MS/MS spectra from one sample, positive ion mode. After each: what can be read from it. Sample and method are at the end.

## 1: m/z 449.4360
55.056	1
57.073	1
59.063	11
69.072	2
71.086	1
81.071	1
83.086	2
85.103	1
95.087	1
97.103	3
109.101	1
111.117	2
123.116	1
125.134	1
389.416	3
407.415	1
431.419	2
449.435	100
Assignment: The ion is C30H57O2+. Another ion of the same compound would help confirm this. Observed at 5.3 min.

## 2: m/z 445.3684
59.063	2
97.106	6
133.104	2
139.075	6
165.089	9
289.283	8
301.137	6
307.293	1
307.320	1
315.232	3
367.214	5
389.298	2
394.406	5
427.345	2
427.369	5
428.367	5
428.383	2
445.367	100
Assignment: Best ion formula, uncertain: C29H49O3+. This scan alone may not settle the call. Observed at 5.1 min.

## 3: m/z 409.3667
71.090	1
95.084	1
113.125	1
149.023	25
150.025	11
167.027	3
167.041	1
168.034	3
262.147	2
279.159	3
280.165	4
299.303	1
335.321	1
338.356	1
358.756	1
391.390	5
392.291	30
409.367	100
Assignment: Best ion formula, uncertain: C24H50NaO3+. Another ion of the same compound would help confirm this. Observed at 5.3 min.

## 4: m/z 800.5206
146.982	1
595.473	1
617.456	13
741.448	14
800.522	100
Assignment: A weak lead: PC 36:6, C44H76NO8P, [M+Na]+. Observed at 5.4 min.
Fragment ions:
m/z 146.982 C2H5NaO4P+
m/z 741.448 C41H67NaO8P+
m/z 800.522 precursor

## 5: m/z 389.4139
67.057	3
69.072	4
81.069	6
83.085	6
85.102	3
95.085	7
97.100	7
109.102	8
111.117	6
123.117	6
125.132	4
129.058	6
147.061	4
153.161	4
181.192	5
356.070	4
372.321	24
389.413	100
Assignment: Fragments with one fitting formula: 125.132 C9H17+, 123.117 C9H15+, 111.117 C8H15+, 109.102 C8H13+, 97.100 C7H13+, 95.085 C7H11+, 83.085 C6H11+, 81.069 C6H9+. Observed at 4.9 min.

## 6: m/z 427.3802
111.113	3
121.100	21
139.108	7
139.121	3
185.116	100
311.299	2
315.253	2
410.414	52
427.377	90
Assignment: Ion C26H51O4+, likely [M+H]+ of C26H50O4; structure open. Class: Fatty Acyls. Observed at 5.5 min.
Structure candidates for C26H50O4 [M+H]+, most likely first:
0.30 Dioctyl sebacate, CCCCCCCCOC(=O)CCCCCCCCC(=O)OCCCCCCCC
0.07 bis (2ethylhexyl) sebacate, CCCCC(CC)COC(=O)CCCCCCCCC(=O)OCC(CC)CCCC
0.05 10-O-(2-ethylhexyl) 1-O-octyl decanedioate, CCCCCCCCOC(=O)CCCCCCCCC(=O)OCC(CC)CCCC
0.04 bis(6-methylheptyl) decanedioate, CC(C)CCCCCOC(=O)CCCCCCCCC(=O)OCCCCCC(C)C
0.54 something else
Fragment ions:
m/z 121.100 C9H13+
m/z 185.116 C10H17O3+
m/z 427.377 precursor

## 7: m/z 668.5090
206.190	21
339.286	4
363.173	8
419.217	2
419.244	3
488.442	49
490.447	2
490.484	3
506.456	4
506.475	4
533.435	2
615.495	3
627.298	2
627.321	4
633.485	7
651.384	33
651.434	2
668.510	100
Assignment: Likely the lipid HexCer 32:3;O2 (C38H69NO8, [M+H]+). Observed at 5.1 min.
Fragment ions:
m/z 206.190 C14H24N+
m/z 506.456 C32H60NO3+
m/z 506.475 C36H60N+
m/z 668.510 precursor

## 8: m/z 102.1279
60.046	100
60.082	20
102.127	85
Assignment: Best ion formula, uncertain: C6H16N+. Observed at 5.3 min.

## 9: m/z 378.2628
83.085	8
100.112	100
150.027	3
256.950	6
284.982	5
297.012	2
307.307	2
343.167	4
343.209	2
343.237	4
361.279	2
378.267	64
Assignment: Ion C22H36NO4+, likely [M+H]+ of C22H35NO4; structure open. Class: Benzene and substituted derivatives. This scan alone may not settle the call. Observed at 5.2 min.
Fragment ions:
m/z 83.085 C6H11+
m/z 100.112 C6H14N+
m/z 378.267 precursor

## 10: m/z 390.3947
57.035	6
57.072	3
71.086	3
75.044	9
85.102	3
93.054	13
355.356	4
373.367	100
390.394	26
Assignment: Likely the lipid MG O-20:0 (C23H48O3, [M+NH4]+). Observed at 5.3 min.
Fragment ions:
m/z 75.044 C3H7O2+
m/z 93.054 C3H9O3+
m/z 355.356 C23H47O2+
m/z 373.367 C23H49O3+
m/z 390.394 precursor

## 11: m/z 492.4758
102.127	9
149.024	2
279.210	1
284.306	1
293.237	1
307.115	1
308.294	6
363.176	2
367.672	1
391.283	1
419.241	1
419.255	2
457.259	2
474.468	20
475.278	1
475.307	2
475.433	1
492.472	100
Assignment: Tentative formulas, best first: C32H62NO2+, score 0.91. Assuming C32H62NO2+: assigned ions: 474.468 C32H60NO+, 308.294 C20H38NO+, 102.127 C6H16N+. Observed at 5.4 min.

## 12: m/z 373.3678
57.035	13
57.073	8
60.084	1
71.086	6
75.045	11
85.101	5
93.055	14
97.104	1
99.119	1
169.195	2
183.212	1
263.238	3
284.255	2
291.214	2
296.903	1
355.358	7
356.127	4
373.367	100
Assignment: A weak lead: MG O-20:0, C23H48O3, [M+H]+. This scan alone may not settle the call. Observed at 5.3 min.
Fragment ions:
m/z 71.086 C5H11+
m/z 75.045 C3H7O2+
m/z 85.101 C6H13+
m/z 93.055 C3H9O3+
m/z 169.195 C12H25+
m/z 183.212 C13H27+
m/z 355.358 C23H47O2+
m/z 373.367 precursor

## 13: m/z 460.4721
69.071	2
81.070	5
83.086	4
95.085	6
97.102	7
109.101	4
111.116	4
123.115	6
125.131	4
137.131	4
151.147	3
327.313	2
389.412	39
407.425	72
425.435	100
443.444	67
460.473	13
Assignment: Ion C28H62NO3+, likely [M+NH4]+ of C28H58O3; structure open. Observed at 4.9 min.
Structure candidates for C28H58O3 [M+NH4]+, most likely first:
0.09 OCCCCCCCCCCCCCCCCCCCCCCCCCCC(O)CO (in silico)
0.09 octacosane-1,3,27-triol, CC(O)CCCCCCCCCCCCCCCCCCCCCCCC(O)CCO
0.82 something else
Fragment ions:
m/z 81.070 C6H9+
m/z 95.085 C7H11+
m/z 97.102 C7H13+
m/z 109.101 C8H13+
m/z 111.116 C8H15+
m/z 137.131 C10H17+
m/z 389.412 C28H53+
m/z 407.425 C28H55O+
m/z 425.435 C28H57O2+
m/z 443.444 C28H59O3+
m/z 460.473 precursor

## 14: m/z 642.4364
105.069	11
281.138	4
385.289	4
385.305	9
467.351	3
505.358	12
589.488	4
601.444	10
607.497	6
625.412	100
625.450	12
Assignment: Best ion formula, uncertain: C38H60NO7+. Observed at 5.0 min.
Structure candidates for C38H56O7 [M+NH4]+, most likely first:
0.10 CCCCCCCCCCCCCCCC(=O)OCC(O)C1OC(c2ccc(C)cc2)OC2COC(c3ccc(C)cc3)OC21 (in silico)
0.90 something else
Fragment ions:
m/z 105.069 C8H9+
m/z 281.138 C15H21O5+
m/z 625.412 C38H57O7+

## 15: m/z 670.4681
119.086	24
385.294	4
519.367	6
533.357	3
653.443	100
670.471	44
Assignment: Ion C40H64NO7+, likely [M+NH4]+ of C40H60O7; structure open. Observed at 5.4 min.
Structure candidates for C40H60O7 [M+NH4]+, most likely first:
0.30 CCCCCCCCCCCCCCCCCC(=O)OCC(O)C1OC(c2ccc(C)cc2)OC2COC(c3ccc(C)cc3)OC21
0.03 CCCCCCCCCCCCCCCCCC(=O)OCC(O)C1OC(c2ccc(C)c(C)c2)OC2COC(c3ccccc3)OC21 (in silico)
0.03 CCCCCCCCCCCCCCCC(=O)OCC(O)C1OC(c2ccc(CC)cc2)OC2COC(c3ccc(CC)cc3)OC21 (in silico)
0.64 something else
Fragment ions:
m/z 119.086 C9H11+
m/z 385.294 C22H41O5+
m/z 519.367 C31H51O6+
m/z 653.443 C40H61O7+
m/z 670.471 precursor

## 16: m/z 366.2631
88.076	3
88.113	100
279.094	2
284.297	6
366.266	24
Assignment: Best ion formula, uncertain: C21H36NO4+. This scan alone may not settle the call. Observed at 5.0 min.
Fragment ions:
m/z 88.113 C5H14N+
m/z 366.266 precursor

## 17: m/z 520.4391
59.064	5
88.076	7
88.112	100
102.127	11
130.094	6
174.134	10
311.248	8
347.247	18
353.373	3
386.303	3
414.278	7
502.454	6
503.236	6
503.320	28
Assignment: Fragments with one fitting formula: 174.134 C6H16N5O+, 102.127 C6H16N+, 88.112 C5H14N+, 88.076 C4H10NO+. Observed at 5.1 min.

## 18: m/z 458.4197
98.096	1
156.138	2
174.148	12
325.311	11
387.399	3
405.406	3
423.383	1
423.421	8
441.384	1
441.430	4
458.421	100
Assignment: Best ion formula, uncertain: C27H56NO4+. This scan alone may not settle the call. Observed at 5.2 min.
Fragment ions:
m/z 98.096 C6H12N+
m/z 156.138 C9H18NO+
m/z 174.148 C9H20NO2+
m/z 325.311 C21H41O2+
m/z 423.383 C27H51O3+
m/z 458.421 precursor

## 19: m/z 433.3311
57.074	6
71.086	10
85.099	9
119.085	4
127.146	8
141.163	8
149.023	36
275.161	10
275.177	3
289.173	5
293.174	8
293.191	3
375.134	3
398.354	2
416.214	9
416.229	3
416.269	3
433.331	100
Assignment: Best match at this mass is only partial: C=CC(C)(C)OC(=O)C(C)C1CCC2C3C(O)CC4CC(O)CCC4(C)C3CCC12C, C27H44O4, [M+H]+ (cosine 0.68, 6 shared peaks). Tentative formulas, best first: C27H45O4+, score 0.25. Fragments with one fitting formula: 141.163 C10H21+, 119.085 C9H11+, 71.086 C5H11+. Observed at 5.0 min.

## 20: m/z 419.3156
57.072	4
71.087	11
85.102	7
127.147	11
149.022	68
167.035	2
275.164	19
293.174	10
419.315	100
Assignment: Likely Diisononyl phthalate, CC(C)CCCCCCOC(=O)c1ccccc1C(=O)OCCCCCCC(C)C or a close isomer (C26H42O4, [M+H]+). Observed at 5.0 min.
Structure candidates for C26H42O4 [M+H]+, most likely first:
0.76 Diisononyl phthalate, CC(C)CCCCCCOC(=O)c1ccccc1C(=O)OCCCCCCC(C)C
0.08 Bis(3,5,5-trimethylhexyl) phthalate, CC(CCOC(=O)c1ccccc1C(=O)OCCC(C)CC(C)(C)C)CC(C)(C)C
0.16 something else
Fragment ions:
m/z 71.087 C5H11+
m/z 85.102 C6H13+
m/z 127.147 C9H19+
m/z 149.022 C8H5O3+
m/z 275.164 C17H23O3+
m/z 293.174 C17H25O4+
m/z 419.315 precursor

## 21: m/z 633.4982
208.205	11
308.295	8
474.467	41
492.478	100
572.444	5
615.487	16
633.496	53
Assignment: Likely the lipid PE-Cer 32:1;O2 (C34H69N2O6P, [M+H]+). Observed at 5.3 min.
Fragment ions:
m/z 208.205 C14H26N+
m/z 308.295 C20H38NO+
m/z 474.467 C32H60NO+
m/z 492.478 C32H62NO2+
m/z 572.444 C32H63NO5P+
m/z 615.487 C34H68N2O5P+
m/z 633.496 precursor

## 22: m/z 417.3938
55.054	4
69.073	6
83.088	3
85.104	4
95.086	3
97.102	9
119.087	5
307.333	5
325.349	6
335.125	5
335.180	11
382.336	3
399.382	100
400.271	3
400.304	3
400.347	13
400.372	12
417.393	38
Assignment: Ion C25H53O4+, likely [M+H]+ of C25H52O4; structure open. Observed at 5.0 min.
Structure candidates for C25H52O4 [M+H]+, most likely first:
0.23 CC(C)CCCCCCCC(O)(CCCCCCCC(C)C)C(CO)(CO)CO
0.05 3-decyl-2,2-bis(hydroxymethyl)tridecane-1,3-diol, CCCCCCCCCCC(O)(CCCCCCCCCC)C(CO)(CO)CO
0.04 2,2-bis(hydroxymethyl)tricosane-1,3-diol, CCCCCCCCCCCCCCCCCCCCC(O)C(CO)(CO)CO
0.68 something else
Fragment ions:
m/z 55.054 C4H7+
m/z 97.102 C7H13+
m/z 399.382 C25H51O3+
m/z 417.393 precursor

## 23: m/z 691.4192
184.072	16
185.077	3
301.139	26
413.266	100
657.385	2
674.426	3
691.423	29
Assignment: Best ion formula, uncertain: C40H60NaO8+. Observed at 5.2 min.
Fragment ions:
m/z 301.139 C16H22NaO4+
m/z 691.423 precursor

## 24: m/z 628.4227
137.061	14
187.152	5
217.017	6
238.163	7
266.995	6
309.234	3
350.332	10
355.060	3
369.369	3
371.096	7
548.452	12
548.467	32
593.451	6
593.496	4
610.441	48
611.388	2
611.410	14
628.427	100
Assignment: Losses from the precursor: SO3 to 548.467, HPO3 to 548.452. Observed at 5.2 min.

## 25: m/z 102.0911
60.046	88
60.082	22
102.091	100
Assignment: Best ion formula, uncertain: C5H12NO+. Observed at 5.0 min.

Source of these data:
Run details: method: QTOF positive mode; run type: pooled QC
Data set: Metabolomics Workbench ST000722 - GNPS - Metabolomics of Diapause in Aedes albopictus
Tags: Metabolomics Workbench, ST000722, MS analysis
